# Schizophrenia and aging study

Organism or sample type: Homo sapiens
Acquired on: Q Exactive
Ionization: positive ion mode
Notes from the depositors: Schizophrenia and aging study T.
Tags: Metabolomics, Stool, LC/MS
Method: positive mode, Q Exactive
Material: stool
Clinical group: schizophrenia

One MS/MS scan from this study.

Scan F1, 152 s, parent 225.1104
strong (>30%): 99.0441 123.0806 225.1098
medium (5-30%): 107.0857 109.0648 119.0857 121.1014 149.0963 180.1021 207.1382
Tentative composition C10H18NaO4+. The call may need more than this one scan. Confidence 0.80.
Peak formulas, by exact mass: 99.0441: C5H7O2+ | 107.0857: C8H11+ | 109.0648: C7H9O+ | 119.0857: C9H11+ | 121.1014: C9H13+ | 123.0806: C8H11O+ | 149.0963: C10H13O+ (H5NaO3 lost) | 225.1098: C10H18NaO4+ precursor
